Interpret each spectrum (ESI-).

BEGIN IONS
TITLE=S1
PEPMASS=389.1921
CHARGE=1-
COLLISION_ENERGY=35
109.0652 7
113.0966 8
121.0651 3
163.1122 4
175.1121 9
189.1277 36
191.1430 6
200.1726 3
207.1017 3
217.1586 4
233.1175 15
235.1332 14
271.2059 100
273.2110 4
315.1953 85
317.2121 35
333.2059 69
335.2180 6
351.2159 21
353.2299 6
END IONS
[M+Cl]- of C20H32O5; probably Prostaglandin E2, CCCCCC(O)C=CC1C(O)CC(=O)C1CC=CCCCC(=O)O or a near isomer. Likely class: Fatty Acyls. The selected precursor is its M+2 isotope peak. Eluted at 9.4 min.

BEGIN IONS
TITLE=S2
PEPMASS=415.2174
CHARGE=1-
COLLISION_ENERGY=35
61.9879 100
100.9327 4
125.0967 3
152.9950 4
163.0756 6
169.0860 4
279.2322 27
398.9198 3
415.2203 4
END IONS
Tentative composition C20H32NO8-. The selected precursor is its M+1 isotope peak. Eluted at 9.4 min.

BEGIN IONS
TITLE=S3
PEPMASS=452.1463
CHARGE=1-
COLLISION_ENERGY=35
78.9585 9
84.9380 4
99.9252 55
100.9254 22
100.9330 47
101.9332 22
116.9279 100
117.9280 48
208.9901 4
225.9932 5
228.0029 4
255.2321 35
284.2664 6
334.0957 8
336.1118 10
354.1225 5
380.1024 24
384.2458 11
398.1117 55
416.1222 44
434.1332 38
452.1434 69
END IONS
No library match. Formula: undetermined. Precursor loses H2O to 434.1332, 2 H2O to 416.1222, 3 H2O to 398.1117. Eluted at 9.4 min.

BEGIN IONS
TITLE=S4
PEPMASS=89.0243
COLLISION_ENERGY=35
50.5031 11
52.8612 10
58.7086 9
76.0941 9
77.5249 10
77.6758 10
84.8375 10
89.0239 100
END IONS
Tentative composition C3H5O3-. A better scan would help confirm this. Eluted at 9.4 min.

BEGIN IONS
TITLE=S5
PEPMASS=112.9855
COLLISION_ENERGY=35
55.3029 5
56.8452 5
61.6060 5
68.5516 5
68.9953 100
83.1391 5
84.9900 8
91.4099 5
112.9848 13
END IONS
[M-H]- of C2HF3O2, probably Trifluoroacetic acid, O=C(O)C(F)(F)F. Eluted at 9.4 min.
Structure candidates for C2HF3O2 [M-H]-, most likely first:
  Trifluoroacetic acid, O=C(O)C(F)(F)F 0.81
  other 0.19
Fragment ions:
  112.9848 C2F3O2- (precursor)
  84.9900 CF3O-
  68.9953 CF3-

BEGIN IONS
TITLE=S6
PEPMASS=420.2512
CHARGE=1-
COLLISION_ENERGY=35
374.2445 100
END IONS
Composition C22H34N3O5-; not identified further. Likely class: Benzene and substituted derivatives. A better scan would help confirm this. Eluted at 9.5 min.
Fragment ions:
  374.2445 C21H32N3O3-

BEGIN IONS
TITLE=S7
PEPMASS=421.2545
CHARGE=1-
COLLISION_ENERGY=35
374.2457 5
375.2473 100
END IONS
Composition C22H34N3O5-; not identified further. The selected precursor is its M+1 isotope peak. Eluted at 9.5 min.

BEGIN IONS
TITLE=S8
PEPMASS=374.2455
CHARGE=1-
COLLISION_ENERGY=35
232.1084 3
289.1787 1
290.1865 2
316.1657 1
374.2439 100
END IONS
[M-H]- of C21H33N3O3; best candidate, uncertain: CC(C)(C)C(=O)Nc1cc(NC(=O)C(C)(C)C)cc(NC(=O)C(C)(C)C)c1. Likely class: Benzene and substituted derivatives. Eluted at 9.5 min.
Structure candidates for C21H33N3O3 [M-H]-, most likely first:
  CC(C)(C)C(=O)Nc1cc(NC(=O)C(C)(C)C)cc(NC(=O)C(C)(C)C)c1 0.65
  CC(C)(C)C(=O)Nc1ccc(NC(=O)C(C)(C)C)c(NC(=O)C(C)(C)C)c1 0.03
  other 0.32
Fragment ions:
  374.2439 C21H32N3O3- (precursor)
  316.1657 C17H22N3O3-
  290.1865 C16H24N3O2-
  289.1787 C18H25O3-
  232.1084 C12H14N3O2-

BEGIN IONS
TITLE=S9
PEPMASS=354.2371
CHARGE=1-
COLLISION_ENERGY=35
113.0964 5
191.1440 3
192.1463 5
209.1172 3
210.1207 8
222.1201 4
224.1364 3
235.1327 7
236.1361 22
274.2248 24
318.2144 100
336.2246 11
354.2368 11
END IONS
Composition C20H33O5-; not identified further. The selected precursor is its M+1 isotope peak. Eluted at 9.5 min.

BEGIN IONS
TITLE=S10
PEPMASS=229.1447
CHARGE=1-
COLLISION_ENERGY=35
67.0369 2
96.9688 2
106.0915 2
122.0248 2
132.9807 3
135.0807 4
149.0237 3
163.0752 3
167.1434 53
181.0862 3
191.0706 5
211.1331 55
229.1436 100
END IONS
Tentatively Dodecanedioic acid, O=C(O)CCCCCCCCCCC(=O)O or a related isomer (C12H22O4, [M-H]-). Likely class: Fatty Acyls. Eluted at 9.5 min.
Structure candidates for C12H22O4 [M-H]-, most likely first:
  Dodecanedioic acid, O=C(O)CCCCCCCCCCC(=O)O 0.61
  2,6-dimethyldecanedioic acid, CC(CCCC(=O)O)CCCC(C)C(=O)O 0.04
  other 0.35
Fragment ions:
  229.1436 C12H21O4- (precursor)
  211.1331 C12H19O3-
  181.0862 C10H13O3-
  167.1434 C11H19O-
  163.0752 C10H11O2-
  135.0807 C9H11O-

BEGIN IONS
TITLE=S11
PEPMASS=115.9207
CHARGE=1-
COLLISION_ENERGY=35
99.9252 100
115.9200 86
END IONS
Reads as inorganic or metal-containing ion. A better scan would help confirm this. Eluted at 9.5 min.

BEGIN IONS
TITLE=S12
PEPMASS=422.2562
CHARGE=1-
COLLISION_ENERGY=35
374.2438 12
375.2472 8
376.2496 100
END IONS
Tentative composition C22H34N3O5-. The selected precursor is its M+2 isotope peak. Eluted at 9.5 min.

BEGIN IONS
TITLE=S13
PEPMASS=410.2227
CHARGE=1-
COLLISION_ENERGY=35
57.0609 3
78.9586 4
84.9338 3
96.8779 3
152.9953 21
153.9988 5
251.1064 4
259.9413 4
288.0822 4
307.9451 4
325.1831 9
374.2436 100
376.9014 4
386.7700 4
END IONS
Tentative composition C21H33ClN3O3-. A better scan would help confirm this. Eluted at 9.5 min.
Fragment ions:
  374.2436 C21H32N3O3-
  78.9586 CClO2-

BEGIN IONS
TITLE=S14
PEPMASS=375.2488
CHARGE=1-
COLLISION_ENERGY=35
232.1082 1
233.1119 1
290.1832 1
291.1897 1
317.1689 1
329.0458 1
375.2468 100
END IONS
Tentative composition C21H32N3O3-. The selected precursor is its M+1 isotope peak. Eluted at 9.5 min.

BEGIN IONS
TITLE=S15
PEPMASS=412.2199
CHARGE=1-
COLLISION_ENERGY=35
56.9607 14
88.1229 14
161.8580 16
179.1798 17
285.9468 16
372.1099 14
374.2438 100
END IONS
Tentative composition C21H33ClN3O3-. The selected precursor is its M+2 isotope peak. Eluted at 9.5 min.

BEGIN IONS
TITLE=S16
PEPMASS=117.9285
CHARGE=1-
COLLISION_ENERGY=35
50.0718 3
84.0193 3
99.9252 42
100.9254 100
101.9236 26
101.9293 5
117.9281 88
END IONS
Reads as inorganic or metal-containing ion. A better scan would help confirm this. Eluted at 9.5 min.

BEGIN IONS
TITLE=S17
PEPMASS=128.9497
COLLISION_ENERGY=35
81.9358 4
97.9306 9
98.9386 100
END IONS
Reads as inorganic or metal-containing ion. Eluted at 9.5 min.

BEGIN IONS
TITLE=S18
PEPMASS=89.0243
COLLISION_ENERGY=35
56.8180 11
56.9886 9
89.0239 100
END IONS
Tentative composition C3H5O3-. A better scan would help confirm this. Eluted at 9.5 min.

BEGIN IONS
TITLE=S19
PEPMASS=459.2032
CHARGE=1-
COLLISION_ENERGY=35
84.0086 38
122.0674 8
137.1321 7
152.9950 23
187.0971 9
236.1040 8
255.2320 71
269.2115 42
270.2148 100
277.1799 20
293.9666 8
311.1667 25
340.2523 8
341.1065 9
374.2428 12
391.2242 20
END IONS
Tentative composition C25H31O8-. A better scan would help confirm this. Some main peaks are unassigned, so the spectrum may be mixed. Eluted at 9.6 min.

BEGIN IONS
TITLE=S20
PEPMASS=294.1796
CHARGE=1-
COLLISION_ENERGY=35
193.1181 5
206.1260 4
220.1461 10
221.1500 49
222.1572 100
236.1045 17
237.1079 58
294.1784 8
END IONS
Composition C17H25O4-; not identified further. The selected precursor is its M+1 isotope peak. Eluted at 9.6 min.

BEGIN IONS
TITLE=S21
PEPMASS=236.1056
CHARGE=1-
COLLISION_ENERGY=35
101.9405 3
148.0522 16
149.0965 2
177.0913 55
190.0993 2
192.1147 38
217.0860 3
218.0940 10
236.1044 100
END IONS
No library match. Candidate ion formulas, none certain: C10H19ClNO3- (score 0.14, explains 81%). Precursor loses H2O to 218.0940, CO2 to 192.1147. Eluted at 9.6 min.

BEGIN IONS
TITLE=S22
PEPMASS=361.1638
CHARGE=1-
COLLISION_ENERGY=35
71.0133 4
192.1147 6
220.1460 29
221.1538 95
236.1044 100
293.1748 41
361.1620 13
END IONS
[M-H+HCOONa]- of C17H26O4; best candidate, uncertain: CC(C)(C)C1=CC(O)(CCC(=O)O)C=C(C(C)(C)C)C1=O. Another ion of the same compound would help confirm this. Eluted at 9.6 min.
Fragment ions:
  361.1620 C18H26NaO6- (precursor)
  293.1748 C17H25O4-
  236.1044 C13H16O4-•
  221.1538 C14H21O2-
  220.1460 C14H20O2-•
  71.0133 C3H3O2-

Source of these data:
Organism or sample type: Homo sapiens
Instrument: Thermo Fusion Tribrid Orbitrap
Preparation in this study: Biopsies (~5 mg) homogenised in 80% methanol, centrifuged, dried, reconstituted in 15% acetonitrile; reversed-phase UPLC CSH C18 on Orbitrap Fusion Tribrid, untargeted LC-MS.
Material: colon biopsy
Clinical group: ulcerative colitis
Treatment: after FMT-AID
Run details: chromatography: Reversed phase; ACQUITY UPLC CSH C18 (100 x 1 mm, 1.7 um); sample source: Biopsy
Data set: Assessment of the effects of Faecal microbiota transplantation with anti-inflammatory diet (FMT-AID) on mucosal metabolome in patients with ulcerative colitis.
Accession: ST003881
